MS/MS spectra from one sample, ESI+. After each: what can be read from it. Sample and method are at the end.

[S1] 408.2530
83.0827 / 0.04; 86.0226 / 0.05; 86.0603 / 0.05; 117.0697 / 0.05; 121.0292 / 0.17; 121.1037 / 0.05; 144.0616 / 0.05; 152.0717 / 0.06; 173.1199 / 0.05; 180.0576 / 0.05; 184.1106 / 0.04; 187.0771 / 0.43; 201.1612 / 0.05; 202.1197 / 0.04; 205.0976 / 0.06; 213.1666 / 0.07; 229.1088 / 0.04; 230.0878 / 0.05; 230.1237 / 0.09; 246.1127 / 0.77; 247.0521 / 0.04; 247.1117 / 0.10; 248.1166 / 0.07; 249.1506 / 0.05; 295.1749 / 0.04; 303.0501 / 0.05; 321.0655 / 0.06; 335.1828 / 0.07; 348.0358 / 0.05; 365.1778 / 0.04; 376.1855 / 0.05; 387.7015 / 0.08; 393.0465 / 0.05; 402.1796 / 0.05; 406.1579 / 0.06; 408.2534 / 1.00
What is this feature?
Fragments with one fitting formula: 117.0697 C9H9+, 86.0603 C4H8NO+. tR 8.8 min.

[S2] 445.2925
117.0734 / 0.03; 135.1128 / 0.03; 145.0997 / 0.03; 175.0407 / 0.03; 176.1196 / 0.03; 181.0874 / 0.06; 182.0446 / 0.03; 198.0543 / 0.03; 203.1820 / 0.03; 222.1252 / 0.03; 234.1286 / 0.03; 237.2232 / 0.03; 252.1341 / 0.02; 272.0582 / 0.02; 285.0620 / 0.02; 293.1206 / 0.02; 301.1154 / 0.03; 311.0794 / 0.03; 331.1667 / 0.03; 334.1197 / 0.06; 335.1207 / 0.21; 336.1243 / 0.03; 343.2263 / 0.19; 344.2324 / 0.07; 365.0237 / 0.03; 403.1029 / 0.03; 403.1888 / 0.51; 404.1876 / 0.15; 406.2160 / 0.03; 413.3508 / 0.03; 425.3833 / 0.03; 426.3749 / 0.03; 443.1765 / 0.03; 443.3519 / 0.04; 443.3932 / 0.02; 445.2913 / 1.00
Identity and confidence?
Likely formula C25H42O5 ([M+Na]+, ion C25H42NaO5+). tR 9.3 min.

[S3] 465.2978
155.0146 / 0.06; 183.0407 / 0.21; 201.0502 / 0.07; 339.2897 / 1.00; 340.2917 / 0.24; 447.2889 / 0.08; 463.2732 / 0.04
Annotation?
Likely formula C23H45O7P ([M+H]+, ion C23H46O7P+). A better scan would help confirm this. tR 8.9 min.
Possible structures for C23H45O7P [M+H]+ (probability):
- CCCCCCCCC=CCCCCCCCC(=O)OCC(O)COP(=O)(OC)OC: 0.23
- CCCCCCCCC=CCCCCCCCC(=O)OCC(O)COP(=O)(O)OCC: 0.21
- CCCCCCCCCCCCCCCC=CC(=O)OCC(O)COP(=O)(O)OCC: 0.05
- something else: 0.51

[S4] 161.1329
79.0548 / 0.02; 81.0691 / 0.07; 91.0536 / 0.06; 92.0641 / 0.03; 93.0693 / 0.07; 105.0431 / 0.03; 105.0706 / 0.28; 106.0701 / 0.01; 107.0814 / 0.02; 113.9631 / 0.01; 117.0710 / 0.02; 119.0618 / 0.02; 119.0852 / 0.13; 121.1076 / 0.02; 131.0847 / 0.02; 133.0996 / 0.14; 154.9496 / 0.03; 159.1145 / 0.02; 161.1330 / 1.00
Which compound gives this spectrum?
Precursor loses C3H6 to 119.0852, C4H8 to 105.0706, C5H8 to 93.0693. The ion is C12H17+. A better scan would help confirm this. tR 8.7 min.
Possible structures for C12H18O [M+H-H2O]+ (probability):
- 1-ethenyl-2-methyl-5-prop-1-en-2-ylcyclohex-2-en-1-ol, C=CC1(O)CC(C(=C)C)CC=C1C: 0.12
- CC1(C)C2CC=C(C3(O)CC3)C1C2: 0.06
- 3-(6,6-dimethyl-2-bicyclo[3.1.1]hept-2-enyl)prop-2-en-1-ol, CC1(C)C2CC=C(C=CCO)C1C2: 0.03
- 4,7-dimethyl-2,3,4,4a,5,6-hexahydronaphthalen-2-ol, CC1=CC2=CC(O)CC(C)C2CC1: 0.03
- something else: 0.76

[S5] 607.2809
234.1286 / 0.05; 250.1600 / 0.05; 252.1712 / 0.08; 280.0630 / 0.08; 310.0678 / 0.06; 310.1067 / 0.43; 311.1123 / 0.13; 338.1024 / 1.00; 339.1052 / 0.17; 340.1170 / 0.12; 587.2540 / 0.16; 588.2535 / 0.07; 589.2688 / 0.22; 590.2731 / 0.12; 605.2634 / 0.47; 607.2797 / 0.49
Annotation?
Tentative composition C37H39N2O6+. tR 9.6 min.

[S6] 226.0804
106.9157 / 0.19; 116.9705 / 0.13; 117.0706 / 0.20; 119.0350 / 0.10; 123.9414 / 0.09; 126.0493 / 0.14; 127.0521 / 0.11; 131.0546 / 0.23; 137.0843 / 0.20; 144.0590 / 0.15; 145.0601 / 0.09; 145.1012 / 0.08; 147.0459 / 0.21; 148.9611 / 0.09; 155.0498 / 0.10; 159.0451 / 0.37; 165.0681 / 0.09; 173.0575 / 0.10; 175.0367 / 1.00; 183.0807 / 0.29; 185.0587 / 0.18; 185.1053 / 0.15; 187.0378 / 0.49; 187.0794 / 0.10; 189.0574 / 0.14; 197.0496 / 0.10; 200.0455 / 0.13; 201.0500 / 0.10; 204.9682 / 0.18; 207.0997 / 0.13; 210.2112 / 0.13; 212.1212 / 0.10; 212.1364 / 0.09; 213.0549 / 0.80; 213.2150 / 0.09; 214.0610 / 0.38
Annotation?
Fragments with one fitting formula: 119.0350 C5H3N4+. tR 9.4 min.

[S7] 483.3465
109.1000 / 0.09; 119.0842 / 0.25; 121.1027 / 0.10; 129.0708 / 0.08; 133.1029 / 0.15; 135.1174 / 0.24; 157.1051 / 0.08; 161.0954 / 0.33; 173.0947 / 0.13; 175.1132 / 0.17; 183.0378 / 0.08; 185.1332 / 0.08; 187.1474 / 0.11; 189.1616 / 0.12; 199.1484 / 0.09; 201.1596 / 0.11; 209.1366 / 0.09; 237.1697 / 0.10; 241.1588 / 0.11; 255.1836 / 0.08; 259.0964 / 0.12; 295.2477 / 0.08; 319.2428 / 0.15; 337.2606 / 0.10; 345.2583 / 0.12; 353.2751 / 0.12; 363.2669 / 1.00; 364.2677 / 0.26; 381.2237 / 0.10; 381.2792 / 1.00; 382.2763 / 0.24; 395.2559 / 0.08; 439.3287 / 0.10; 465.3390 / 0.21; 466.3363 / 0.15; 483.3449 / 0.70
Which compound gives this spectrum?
The ion is C31H47O4+. A better scan would help confirm this. tR 8.7 min.

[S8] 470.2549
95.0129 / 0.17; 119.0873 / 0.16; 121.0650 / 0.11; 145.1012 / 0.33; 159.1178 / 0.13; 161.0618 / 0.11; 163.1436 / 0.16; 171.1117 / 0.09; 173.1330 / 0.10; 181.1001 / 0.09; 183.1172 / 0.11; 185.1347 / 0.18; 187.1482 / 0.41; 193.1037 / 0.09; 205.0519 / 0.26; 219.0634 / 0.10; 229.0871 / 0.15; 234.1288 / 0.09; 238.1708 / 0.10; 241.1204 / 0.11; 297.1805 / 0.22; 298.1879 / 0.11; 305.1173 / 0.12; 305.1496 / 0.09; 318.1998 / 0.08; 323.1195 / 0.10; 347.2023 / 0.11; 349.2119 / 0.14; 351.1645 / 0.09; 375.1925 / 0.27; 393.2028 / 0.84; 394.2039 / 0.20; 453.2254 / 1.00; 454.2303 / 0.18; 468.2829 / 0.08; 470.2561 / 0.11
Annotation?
Tentative composition C27H36NO6+. This ion alone may not settle the call. tR 8.9 min.

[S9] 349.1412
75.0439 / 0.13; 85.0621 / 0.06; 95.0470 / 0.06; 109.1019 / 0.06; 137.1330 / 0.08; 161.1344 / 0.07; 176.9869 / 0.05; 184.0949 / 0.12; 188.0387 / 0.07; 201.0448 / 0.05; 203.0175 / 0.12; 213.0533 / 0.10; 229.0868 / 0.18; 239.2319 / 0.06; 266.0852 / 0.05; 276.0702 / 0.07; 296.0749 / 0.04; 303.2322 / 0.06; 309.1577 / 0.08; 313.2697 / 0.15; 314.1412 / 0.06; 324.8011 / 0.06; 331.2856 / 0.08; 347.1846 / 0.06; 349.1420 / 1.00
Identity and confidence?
Tentative composition C20H22NaO4+. tR 9.2 min.

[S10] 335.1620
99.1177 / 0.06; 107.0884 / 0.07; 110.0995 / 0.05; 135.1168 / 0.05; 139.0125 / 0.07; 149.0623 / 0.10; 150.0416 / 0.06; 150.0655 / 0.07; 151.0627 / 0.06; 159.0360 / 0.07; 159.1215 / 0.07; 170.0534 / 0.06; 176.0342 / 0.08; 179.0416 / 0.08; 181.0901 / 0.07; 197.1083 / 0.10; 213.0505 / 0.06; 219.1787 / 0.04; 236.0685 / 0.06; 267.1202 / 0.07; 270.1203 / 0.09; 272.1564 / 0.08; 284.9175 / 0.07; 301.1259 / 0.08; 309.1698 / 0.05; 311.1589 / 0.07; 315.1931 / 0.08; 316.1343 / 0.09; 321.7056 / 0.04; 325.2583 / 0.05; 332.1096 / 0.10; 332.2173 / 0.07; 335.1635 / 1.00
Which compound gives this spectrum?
The ion is C20H24NaO3+. This ion alone may not settle the call. tR 8.6 min.

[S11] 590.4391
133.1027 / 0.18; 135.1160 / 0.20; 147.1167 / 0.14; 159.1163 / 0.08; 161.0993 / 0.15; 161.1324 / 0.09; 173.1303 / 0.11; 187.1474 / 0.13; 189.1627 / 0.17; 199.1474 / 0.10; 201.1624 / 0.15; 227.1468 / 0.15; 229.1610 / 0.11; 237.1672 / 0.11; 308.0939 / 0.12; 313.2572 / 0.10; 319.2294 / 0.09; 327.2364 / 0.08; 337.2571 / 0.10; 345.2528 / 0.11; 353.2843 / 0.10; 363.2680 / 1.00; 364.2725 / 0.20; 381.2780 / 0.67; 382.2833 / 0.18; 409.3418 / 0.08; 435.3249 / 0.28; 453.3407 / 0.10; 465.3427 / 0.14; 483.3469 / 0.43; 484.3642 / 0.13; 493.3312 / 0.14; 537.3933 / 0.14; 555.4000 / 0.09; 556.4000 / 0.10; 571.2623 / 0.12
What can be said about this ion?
Fragments with one fitting formula: 161.1324 C12H17+, 147.1167 C11H15+. tR 8.8 min.

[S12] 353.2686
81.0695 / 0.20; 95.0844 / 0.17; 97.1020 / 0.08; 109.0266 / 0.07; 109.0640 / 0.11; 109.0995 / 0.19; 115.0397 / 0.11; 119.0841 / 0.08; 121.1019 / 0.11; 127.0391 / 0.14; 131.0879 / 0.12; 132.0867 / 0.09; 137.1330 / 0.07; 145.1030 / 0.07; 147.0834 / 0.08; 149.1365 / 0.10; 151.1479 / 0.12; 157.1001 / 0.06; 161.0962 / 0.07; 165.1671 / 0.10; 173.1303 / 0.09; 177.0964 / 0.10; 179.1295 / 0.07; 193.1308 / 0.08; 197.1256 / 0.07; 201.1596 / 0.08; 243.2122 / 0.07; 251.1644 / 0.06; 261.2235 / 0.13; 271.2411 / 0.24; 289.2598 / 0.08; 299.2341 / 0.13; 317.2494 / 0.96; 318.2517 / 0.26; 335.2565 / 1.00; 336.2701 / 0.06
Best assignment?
The ion is C21H37O4+. tR 8.7 min.

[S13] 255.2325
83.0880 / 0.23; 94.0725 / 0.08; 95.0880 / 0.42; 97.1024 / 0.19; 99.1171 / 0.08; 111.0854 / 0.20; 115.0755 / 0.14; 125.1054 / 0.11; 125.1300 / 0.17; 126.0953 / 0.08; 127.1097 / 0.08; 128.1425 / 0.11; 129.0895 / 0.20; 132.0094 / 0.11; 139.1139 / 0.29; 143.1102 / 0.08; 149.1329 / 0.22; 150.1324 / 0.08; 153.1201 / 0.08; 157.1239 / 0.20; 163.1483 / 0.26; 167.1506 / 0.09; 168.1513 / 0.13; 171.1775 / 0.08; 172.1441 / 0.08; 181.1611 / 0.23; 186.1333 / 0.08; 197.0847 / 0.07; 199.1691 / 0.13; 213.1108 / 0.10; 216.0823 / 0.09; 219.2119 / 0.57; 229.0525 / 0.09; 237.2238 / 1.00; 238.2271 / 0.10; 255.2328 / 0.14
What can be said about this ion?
Precursor loses 2 H2O to 219.2119, C4H8 to 199.1691. The ion is C16H31O2+. Some main peaks are unassigned, so the spectrum may be mixed. tR 9.3 min.

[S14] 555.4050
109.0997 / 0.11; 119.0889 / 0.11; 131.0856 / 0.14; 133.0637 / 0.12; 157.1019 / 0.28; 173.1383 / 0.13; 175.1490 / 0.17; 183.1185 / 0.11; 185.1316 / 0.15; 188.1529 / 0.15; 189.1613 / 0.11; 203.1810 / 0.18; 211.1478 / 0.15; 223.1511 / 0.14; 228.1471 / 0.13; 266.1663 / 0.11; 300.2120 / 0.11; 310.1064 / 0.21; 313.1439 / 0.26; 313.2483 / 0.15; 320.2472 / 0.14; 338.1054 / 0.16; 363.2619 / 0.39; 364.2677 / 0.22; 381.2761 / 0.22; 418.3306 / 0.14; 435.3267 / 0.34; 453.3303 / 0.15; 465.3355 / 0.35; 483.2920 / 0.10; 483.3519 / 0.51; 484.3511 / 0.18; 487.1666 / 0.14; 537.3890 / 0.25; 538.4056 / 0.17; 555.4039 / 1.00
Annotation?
Likely formula C35H54O5 ([M+H]+, ion C35H55O5+). tR 9.5 min.

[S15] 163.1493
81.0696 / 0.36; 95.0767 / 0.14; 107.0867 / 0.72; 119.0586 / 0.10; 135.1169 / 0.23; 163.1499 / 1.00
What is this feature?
Precursor loses C2H4 to 135.1169, C4H8 to 107.0867. Fragments with one fitting formula: 135.1169 C10H15+, 81.0696 C6H9+. tR 9.0 min.

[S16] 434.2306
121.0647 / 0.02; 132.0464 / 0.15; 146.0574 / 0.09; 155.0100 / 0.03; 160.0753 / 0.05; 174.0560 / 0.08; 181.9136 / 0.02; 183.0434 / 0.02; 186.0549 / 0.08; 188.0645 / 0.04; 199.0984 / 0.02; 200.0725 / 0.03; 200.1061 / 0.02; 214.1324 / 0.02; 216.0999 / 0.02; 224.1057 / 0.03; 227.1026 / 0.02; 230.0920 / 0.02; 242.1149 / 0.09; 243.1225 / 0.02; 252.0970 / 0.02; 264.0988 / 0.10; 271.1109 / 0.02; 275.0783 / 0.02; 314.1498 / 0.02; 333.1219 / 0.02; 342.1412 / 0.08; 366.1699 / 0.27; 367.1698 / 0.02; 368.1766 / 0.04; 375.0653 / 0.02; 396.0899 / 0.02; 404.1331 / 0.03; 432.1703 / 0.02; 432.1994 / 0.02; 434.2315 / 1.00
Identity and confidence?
Fragments with one fitting formula: 121.0647 C8H9O+. tR 9.3 min.

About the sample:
Organism or sample type: Citrus sinensis
MS platform: maXis 4G
Preparation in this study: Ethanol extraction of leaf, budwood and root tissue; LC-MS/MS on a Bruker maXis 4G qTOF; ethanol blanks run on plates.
Run details: disease rating: 4; genotype: rootstock Swingle; setting: orchard grove; health: Sick; material: Roots; extract: ethanol; strain: Valencia scion
Project: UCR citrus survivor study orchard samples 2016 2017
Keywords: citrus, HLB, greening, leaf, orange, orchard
